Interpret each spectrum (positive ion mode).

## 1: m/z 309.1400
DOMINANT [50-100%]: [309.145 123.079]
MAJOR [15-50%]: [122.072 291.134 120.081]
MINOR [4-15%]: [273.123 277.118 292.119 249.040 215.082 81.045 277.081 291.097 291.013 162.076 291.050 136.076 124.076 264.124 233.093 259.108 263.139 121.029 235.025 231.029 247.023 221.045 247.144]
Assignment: Low-mass fragments fit 162.076 C6H12NO4+, 136.076 C8H10NO+, 124.076 C7H10NO+, 122.072 C6H8N3+, 120.081 C8H10N+, 81.045 C4H5N2+. Often a marker: 120.081 (phenylalanine immonium); isomers are possible. No formula scored well. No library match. Observed at 2.9 min.

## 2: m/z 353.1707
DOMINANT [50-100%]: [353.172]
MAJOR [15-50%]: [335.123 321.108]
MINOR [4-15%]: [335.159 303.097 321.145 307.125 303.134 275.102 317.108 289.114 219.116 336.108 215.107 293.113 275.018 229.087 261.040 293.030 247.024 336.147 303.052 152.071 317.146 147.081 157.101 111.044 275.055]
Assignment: Neutral losses: H2O to 335.159, CH4O to 321.145. Low-mass fragments fit 157.101 C12H13+, 152.071 C8H10NO2+, 111.044 C6H7O2+. No formula scored well. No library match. Observed at 3.2 min.

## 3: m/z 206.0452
DOMINANT [50-100%]: [178.050 [C9H8NO3+] 206.045 [C10H8NO4+ (precursor)]]
MAJOR [15-50%]: [189.074]
MINOR [4-15%]: [188.107 147.064 132.045 [C8H6NO+]]
TRACE [0-4%]: [146.060 104.071 121.101]
Assignment: Likely xanthurenic acid, O=C(O)c1cc(O)c2cccc(O)c2n1 (C10H7NO4, [M+H]+). Class: Quinolines and derivatives. Estimated probability 0.72. Observed at 2.6 min.
Ranked candidates for C10H7NO4 [M+H]+: xanthurenic acid, O=C(O)c1cc(O)c2cccc(O)c2n1 (0.72); not listed (0.28)

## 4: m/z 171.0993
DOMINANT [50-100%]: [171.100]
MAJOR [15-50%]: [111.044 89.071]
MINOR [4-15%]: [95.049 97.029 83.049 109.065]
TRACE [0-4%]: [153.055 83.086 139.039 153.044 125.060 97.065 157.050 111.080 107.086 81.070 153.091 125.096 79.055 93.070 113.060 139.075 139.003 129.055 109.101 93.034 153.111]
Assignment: The ion is C7H16NaO3+. Another ion of the same compound would help confirm this. Observed at 3.1 min.

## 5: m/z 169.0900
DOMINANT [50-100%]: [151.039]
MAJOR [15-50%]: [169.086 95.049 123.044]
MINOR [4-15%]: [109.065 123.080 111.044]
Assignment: No formula scored well. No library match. Observed at 3.1 min.

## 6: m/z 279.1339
DOMINANT [50-100%]: [147.092 [C9H11N2+]]
MAJOR [15-50%]: [247.108 [C13H15N2O3+] 203.118 [C12H15N2O+]]
MINOR [4-15%]: [279.134 [C14H19N2O4+ (precursor)] 188.094]
Assignment: [M+H]+ of C14H18N2O4; best candidate, uncertain: alpha-ribazole, Cc1cc2ncn(C3OC(CO)C(O)C3O)c2cc1C. Class: Nucleoside and nucleotide analogues. Estimated probability 0.69. Observed at 3.3 min.
Ranked candidates for C14H18N2O4 [M+H]+: alpha-ribazole, Cc1cc2ncn(C3OC(CO)C(O)C3O)c2cc1C (0.69); not listed (0.31)

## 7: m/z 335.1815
DOMINANT [50-100%]: [138.055 [C7H8NO2+]]
MAJOR [15-50%]: [168.066 [C8H10NO3+] 186.076 [C8H12NO4+] 290.124 [C12H20NO7+] 144.066 [C6H10NO3+] 126.055 [C6H8NO2+]]
MINOR [4-15%]: [98.060 [C5H8NO+] 317.113 317.150 96.044 [C5H6NO+]]
Assignment: Ion formula probably C14H27N2O7+. Class: Organooxygen compounds. Estimated probability 0.77. Observed at 2.6 min.

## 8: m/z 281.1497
DOMINANT [50-100%]: [281.150 [C14H21N2O4+ (precursor)]]
MAJOR [15-50%]: [147.092 [C9H11N2+]]
MINOR [4-15%]: [263.139 [C14H19N2O3+] 221.045 245.130]
TRACE [0-4%]: [249.039 263.103 263.018 249.088 165.103 [C9H13N2O+] 193.049 [C10H9O4+] 123.079 249.004 264.124 [C14H18NO4+] 249.123 [C13H17N2O3+] 139.039 [C7H7O3+] 231.114 [C13H15N2O2+] 235.024 122.072 151.039 [C8H7O3+] 235.144 [C13H19N2O2+] 263.054 179.034 [C9H7O4+] 131.034 [C5H7O4+] 161.096 [C11H13O+] 121.065 [C8H9O+] 111.044 [C6H7O2+] 221.009]
Assignment: C14H21N2O4+; most likely C14H20N2O4 as [M+H]+. No structure assigned. Estimated probability 0.78. Observed at 2.8 min.

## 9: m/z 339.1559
DOMINANT [50-100%]: [339.156 [C16H23N2O6+ (precursor)]]
MAJOR [15-50%]: [321.144 [C16H21N2O5+] 303.134 [C16H19N2O4+] 307.129 [C15H19N2O5+]]
MINOR [4-15%]: [114.091 [C6H12NO+] 289.118 [C15H17N2O4+] 321.107 261.122 307.091 279.133 293.149 [C15H21N2O4+] 322.129 [C16H20NO6+]]
TRACE [0-4%]: [275.136 275.019 279.050 233.045 303.094 247.024 275.095 261.040 187.112 [C13H15O+] 293.111 275.055 307.045 133.101 [C10H13+] 321.023 265.117 247.108 [C13H15N2O3+]]
Assignment: The ion is C16H23N2O6+. A better scan would help confirm this. Estimated probability 0.92. Observed at 3.1 min.
Ranked candidates for C16H22N2O6 [M+H]+: Pyriferine b, C=C1CCC(OC)C(=O)C1=C(O)C1(C)NC(=O)CCC(N)C(=O)O1 (0.11); not listed (0.89)

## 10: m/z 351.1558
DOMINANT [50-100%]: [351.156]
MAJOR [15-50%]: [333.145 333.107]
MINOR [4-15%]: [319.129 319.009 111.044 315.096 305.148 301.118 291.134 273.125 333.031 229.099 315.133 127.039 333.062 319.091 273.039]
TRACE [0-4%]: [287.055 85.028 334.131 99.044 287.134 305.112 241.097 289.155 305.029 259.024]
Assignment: The ion is C17H23N2O6+. Observed at 3.1 min.

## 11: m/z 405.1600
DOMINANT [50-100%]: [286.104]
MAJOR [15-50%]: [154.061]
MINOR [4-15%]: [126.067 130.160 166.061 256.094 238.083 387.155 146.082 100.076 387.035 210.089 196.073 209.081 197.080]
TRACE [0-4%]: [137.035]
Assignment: Low-mass fragments fit 154.061 C6H8N3O2+, 146.082 C6H12NO3+, 130.160 C8H20N+, 126.067 C5H8N3O+, 100.076 C5H10NO+. Formula candidates: C19H25N4O4S+ (score 0.16, explains 80%). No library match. Observed at 3.0 min.

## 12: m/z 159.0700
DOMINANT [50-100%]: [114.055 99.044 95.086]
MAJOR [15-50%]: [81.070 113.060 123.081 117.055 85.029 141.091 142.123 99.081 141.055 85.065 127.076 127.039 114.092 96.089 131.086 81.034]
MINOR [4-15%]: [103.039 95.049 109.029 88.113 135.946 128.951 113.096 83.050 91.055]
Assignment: Reads as inorganic or metal-containing ion. A better scan would help confirm this. Estimated probability 0.78. Observed at 2.8 min.

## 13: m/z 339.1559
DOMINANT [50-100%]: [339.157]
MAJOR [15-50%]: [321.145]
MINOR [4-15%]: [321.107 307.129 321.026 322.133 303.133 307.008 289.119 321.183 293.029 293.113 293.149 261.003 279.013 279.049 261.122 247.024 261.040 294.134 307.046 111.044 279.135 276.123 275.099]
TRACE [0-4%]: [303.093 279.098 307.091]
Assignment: Ion formula probably C16H23N2O6+. Observed at 2.6 min.

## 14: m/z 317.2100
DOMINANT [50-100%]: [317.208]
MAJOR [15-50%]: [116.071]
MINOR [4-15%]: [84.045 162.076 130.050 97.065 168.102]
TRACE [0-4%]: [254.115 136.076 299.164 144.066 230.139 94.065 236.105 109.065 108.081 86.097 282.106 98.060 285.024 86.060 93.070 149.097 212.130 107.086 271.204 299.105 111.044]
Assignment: Low-mass fragments fit 149.097 C10H13O+, 116.071 C5H10NO2+, 111.044 C6H7O2+, 109.065 C7H9O+, 108.081 C7H10N+, 107.086 C8H11+, 98.060 C5H8NO+, 97.065 C6H9O+, 94.065 C6H8N+, 93.070 C7H9+, 86.097 C5H12N+, 86.060 C4H8NO+, 84.045 C4H6NO+. Often a marker: 84.045 (glutamate or glutamine fragment); isomers are possible. No formula scored well. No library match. Observed at 2.9 min.

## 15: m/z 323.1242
DOMINANT [50-100%]: [323.124 [C15H19N2O6+ (precursor)] 291.098 [C14H15N2O5+]]
MAJOR [15-50%]: [305.113 [C15H17N2O5+] 273.149 305.149]
MINOR [4-15%]: [87.044 [C4H7O2+] 287.102 [C15H15N2O4+] 291.133 277.118 261.124 [C14H17N2O3+] 305.031 245.153 255.138 273.090 111.044 [C6H7O2+] 140.071 [C7H10NO2+] 263.055 [C13H11O6+] 227.144 99.044 [C5H7O2+] 259.106 145.102 173.097 [C12H13O+] 157.102 [C12H13+] 273.122 219.076 [C11H11N2O3+] 244.097 [C14H14NO3+] 209.133 263.101]
Assignment: The ion is C15H19N2O6+. A better scan would help confirm this. Estimated probability 0.98. Observed at 2.8 min.

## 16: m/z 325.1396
DOMINANT [50-100%]: [293.113 [C14H17N2O5+] 325.140 [C15H21N2O6+ (precursor)]]
MAJOR [15-50%]: [307.129 [C15H19N2O5+] 275.103 [C14H15N2O4+] 262.093]
MINOR [4-15%]: [307.165 205.098 [C11H13N2O2+] 307.008 247.109 307.045 247.024 136.076 [C8H10NO+] 279.134 [C14H19N2O4+] 308.114 [C15H18NO6+] 117.055 [C5H9O3+] 233.095 265.118 [C13H17N2O4+] 293.150 250.108 [C13H16NO4+] 293.077 249.088 235.110 293.029 124.076 [C7H10NO+] 249.039 251.019 289.111 265.036]
Assignment: Ion formula probably C15H21N2O6+. Estimated probability 0.83. Observed at 3.2 min.

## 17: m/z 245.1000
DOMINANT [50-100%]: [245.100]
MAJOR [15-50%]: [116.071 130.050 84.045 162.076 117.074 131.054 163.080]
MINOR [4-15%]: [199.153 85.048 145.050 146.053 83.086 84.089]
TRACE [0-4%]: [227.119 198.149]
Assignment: The ion is C9H18NaO6+. Another ion of the same compound would help confirm this. Observed at 2.8 min.

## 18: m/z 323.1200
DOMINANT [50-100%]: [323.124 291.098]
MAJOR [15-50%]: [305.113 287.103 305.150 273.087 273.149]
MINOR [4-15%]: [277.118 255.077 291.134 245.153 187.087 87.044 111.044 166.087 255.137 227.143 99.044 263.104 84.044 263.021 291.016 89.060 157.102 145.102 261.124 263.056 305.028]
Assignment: Low-mass fragments fit 166.087 C9H12NO2+, 157.102 C12H13+, 111.044 C6H7O2+, 99.044 C5H7O2+, 89.060 C4H9O2+, 87.044 C4H7O2+, 84.044 C4H6NO+. No formula scored well. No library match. Observed at 2.7 min.

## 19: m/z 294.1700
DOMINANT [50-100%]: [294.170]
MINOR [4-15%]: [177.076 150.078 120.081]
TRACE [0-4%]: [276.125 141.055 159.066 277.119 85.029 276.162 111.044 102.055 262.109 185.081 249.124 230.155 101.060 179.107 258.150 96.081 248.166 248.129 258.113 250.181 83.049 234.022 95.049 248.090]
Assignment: The ion is C16H24NO4+. A better scan would help confirm this. Observed at 2.6 min.

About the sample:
Source given for the study: environmental samples
Instrument: Q Exactive
Preparation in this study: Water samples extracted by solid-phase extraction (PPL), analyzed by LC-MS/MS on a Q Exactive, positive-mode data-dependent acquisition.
Extract: solid-phase extraction (PPL)
Setting: coral reef, Moorea
Material: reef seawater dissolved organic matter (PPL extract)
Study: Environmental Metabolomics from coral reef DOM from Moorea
